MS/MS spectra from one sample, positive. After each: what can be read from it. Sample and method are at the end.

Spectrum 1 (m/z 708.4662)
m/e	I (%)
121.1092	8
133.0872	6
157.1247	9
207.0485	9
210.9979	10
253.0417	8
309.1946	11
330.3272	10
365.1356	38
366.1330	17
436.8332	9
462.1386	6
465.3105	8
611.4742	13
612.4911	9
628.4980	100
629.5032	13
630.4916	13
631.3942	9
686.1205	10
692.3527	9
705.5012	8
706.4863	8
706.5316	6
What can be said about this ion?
Ion formula probably C34H71KNO11+. This ion alone may not settle the call. Elutes at 7.6 min.

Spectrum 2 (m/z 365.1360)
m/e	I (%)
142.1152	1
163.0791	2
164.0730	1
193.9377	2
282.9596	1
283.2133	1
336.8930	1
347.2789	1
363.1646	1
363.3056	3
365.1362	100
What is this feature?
Ion formula probably C20H22NaO5+. This scan alone may not settle the call. Elutes at 8.9 min.

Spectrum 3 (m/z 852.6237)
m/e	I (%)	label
113.1302	1	C8H17+
115.1096	2	C7H15O+
173.1180	1	C9H17O3+
174.1581	2
185.1248	2
228.1255	2
231.1949	2	C13H27O3+
233.1831	1
254.1768	1
291.2085	1
297.2035	1
308.2412	1	C15H34NO5+
313.2127	2
331.2134	1
332.2145	1	C18H31NNaO3+
347.2770	1	C19H39O5+
349.2769	1
396.3674	1
399.2105	1
441.1325	2
441.2295	2
448.2851	1
497.1758	1
513.3710	1
551.4393	2
628.5854	1
760.5796	6
777.1929	2
777.5698	1
806.5583	2
830.6249	1
848.6613	10
849.0852	2
849.6615	5
850.6595	2
852.6113	100
Best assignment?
Ion formula probably C50H87NNaO8+. This ion alone may not settle the call. Estimated probability 0.50. Elutes at 7.6 min.

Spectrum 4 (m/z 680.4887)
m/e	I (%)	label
117.0891	7
147.1140	8
173.1532	7
175.1311	7
243.1730	7	C17H23O+
243.9425	8
251.0416	17
261.7091	8
272.1911	7
275.8739	7
300.0380	7	C15H11NO4P+
327.0790	42
328.0783	9
337.1092	15
338.1107	8
339.1227	7
362.8987	7
363.1639	7
365.1374	27
366.1460	10
382.3782	7
382.6582	8
383.1420	57	C22H24O4P+
384.1435	10
439.2038	53	C26H32O4P+
439.3556	7
440.2108	18
441.2057	10
494.3649	7
495.2658	31	C30H40O4P+
496.2787	12
512.2591	7
607.3834	12	C38H56O4P+ loss of C4H11N
663.4513	100	C42H64O4P+ loss of NH3
664.4566	43
665.4501	20
Identity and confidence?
Likely Tris(2,4-di-tert-butylphenyl)phosphate, CC(C)(C)c1ccc(OP(=O)(Oc2ccc(C(C)(C)C)cc2C(C)(C)C)Oc2ccc(C(C)(C)C)cc2C(C)(C)C)c(C(C)(C)C)c1 (C42H63O4P, [M+NH4]+). Estimated probability 0.80. Elutes at 8.8 min.
Possible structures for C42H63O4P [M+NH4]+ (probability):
- Tris(2,4-di-tert-butylphenyl)phosphate, CC(C)(C)c1ccc(OP(=O)(Oc2ccc(C(C)(C)C)cc2C(C)(C)C)Oc2ccc(C(C)(C)C)cc2C(C)(C)C)c(C(C)(C)C)c1 (80%)
- other (20%)

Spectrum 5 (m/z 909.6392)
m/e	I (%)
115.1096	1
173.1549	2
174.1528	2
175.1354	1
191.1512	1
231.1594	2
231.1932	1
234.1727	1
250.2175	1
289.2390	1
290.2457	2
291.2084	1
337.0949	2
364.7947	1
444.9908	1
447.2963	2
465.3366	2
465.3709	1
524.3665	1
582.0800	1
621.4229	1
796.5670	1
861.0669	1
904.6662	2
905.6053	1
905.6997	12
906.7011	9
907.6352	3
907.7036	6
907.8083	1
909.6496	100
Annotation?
Ion formula probably C46H94NaO15+. This ion alone may not settle the call. Elutes at 7.9 min.

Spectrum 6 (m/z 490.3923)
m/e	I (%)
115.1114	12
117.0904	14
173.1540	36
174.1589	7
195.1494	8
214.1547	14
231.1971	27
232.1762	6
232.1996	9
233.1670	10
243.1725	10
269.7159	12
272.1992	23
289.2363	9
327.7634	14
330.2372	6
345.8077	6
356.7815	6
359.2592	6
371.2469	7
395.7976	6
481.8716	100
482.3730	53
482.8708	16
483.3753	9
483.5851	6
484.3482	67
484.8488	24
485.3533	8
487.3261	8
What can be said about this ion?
Ion formula probably C30H52NO4+. This scan alone may not settle the call. Some main peaks are unassigned, so the spectrum may be mixed. Elutes at 8.0 min.

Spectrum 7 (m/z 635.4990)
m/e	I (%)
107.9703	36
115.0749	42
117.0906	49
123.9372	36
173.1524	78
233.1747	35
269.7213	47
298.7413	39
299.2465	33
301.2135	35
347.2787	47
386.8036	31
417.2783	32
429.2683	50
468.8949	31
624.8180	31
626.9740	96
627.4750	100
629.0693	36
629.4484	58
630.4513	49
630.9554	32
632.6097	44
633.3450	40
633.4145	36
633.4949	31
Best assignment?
Ion formula probably C37H67N2O6+. This ion alone may not settle the call. Elutes at 9.0 min.

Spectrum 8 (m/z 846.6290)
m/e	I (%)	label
177.1099	12
195.0993	7	C11H15O3+
236.1249	7	C13H18NO3+
239.9961	8
243.1418	10
276.8850	7
283.2636	100	C18H35O2+
284.2649	51
285.2724	7
289.1999	7	C15H29O5+
295.1230	8
327.2882	9	C20H39O3+
341.8555	9
591.3356	8
613.3458	8
762.2445	7
808.0039	9
829.5834	26	C46H86O10P+ loss of NH3
830.5909	17	C45H85NO10P+ loss of CH4
Best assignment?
Ion formula probably C46H89NO10P+. This scan alone may not settle the call. Estimated probability 0.73. Elutes at 7.5 min.

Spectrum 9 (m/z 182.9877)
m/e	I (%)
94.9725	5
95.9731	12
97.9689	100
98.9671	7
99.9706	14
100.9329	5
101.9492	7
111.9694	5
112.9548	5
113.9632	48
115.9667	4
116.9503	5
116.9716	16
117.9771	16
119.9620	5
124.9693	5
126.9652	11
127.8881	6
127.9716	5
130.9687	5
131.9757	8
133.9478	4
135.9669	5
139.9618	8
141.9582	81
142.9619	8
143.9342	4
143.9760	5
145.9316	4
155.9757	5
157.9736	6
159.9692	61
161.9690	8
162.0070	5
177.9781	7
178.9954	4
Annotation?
Likely inorganic or metal-containing ion. Estimated probability 0.80. Elutes at 9.9 min.

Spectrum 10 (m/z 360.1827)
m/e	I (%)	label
103.0561	6
105.0331	25	C7H5O+
106.0370	6
163.0523	7	C13H7+
163.0746	100	C10H11O2+
164.0808	17
202.9297	5
226.0671	6	C10H12NO5+
244.1441	6
273.1823	5	C18H25O2+ loss of C2HNO3
285.1636	8
285.1871	6
296.1828	5
301.1407	6	C18H21O4+ loss of C2H5NO
314.2458	6
317.2345	6
321.1132	6
327.2560	5
335.1907	6
344.0720	7
Identity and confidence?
[M+NH4]+ of C20H22O5; probably Di(propylene glycol) dibenzoate, CC(COCC(C)OC(=O)c1ccccc1)OC(=O)c1ccccc1 or a near isomer. Class: Benzene and substituted derivatives. Estimated probability 0.78. Elutes at 7.0 min.
Possible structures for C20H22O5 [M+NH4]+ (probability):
- Di(propylene glycol) dibenzoate, CC(COCC(C)OC(=O)c1ccccc1)OC(=O)c1ccccc1 (32%)
- 2-(2-benzoyloxypropoxy)propyl benzoate, CC(COC(=O)c1ccccc1)OCC(C)OC(=O)c1ccccc1 (14%)
- 2-(1-benzoyloxypropan-2-yloxy)propyl benzoate, CC(COC(=O)c1ccccc1)OC(C)COC(=O)c1ccccc1 (6%)
- 3-(3-benzoyloxypropoxy)propyl benzoate, O=C(OCCCOCCCOC(=O)c1ccccc1)c1ccccc1 (4%)
- other (44%)

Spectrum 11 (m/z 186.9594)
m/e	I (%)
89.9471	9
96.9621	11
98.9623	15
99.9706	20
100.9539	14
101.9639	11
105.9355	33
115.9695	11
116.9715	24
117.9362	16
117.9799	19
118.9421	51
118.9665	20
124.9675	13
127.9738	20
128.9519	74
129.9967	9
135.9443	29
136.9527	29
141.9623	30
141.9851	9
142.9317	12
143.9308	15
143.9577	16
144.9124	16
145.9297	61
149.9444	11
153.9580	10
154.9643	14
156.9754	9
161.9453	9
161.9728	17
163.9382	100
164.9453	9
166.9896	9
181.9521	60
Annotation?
Likely inorganic or metal-containing ion. This scan alone may not settle the call. Estimated probability 0.78. Elutes at 10.0 min.

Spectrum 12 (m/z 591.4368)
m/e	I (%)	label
107.0479	9	C7H7O+
111.9616	7
133.0678	8
133.1068	7
145.0501	8	C6H9O4+
157.1010	6	C12H13+
173.1336	8
191.1786	8	C14H23+
199.1467	6	C15H19+
227.1176	8	C14H15N2O+
230.1629	11
245.1486	8	C11H21N2O4+
283.2612	8	C18H35O2+
301.2185	7
304.1567	8
304.2613	5	C20H34NO+
311.2888	8
313.2492	8
323.2794	7
330.2370	8
351.3046	8	C26H39+
354.2320	9
365.1342	15
400.2397	6
411.3593	100
412.3622	24
413.3656	6
429.3653	11
430.3692	7	C28H48NO2+
544.3528	7
545.1927	7
589.3502	9
589.4326	6
Identity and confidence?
Ion formula probably C34H59N2O6+. Estimated probability 0.65. Elutes at 7.2 min.
Possible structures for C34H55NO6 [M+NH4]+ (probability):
- CC1(C)CCC2(C(=O)OCCCCO[N+](=O)[O-])CCC3(C)C(=CCC4C5(C)CCC(O)C(C)(C)C5CCC43C)C2C1 (38%)
- CC1CCC2(C(=O)OCCCCO[N+](=O)[O-])CCC3(C)C(=CCC4C5(C)CCC(O)C(C)(C)C5CCC43C)C2C1C (15%)
- other (47%)

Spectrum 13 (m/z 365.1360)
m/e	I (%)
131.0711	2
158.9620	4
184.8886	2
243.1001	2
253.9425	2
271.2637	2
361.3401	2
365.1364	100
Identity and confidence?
Ion formula probably C20H22NaO5+. This scan alone may not settle the call. Elutes at 9.5 min.

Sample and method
Species: Homo sapiens
MS platform: maXis
Material: skin swab
Study: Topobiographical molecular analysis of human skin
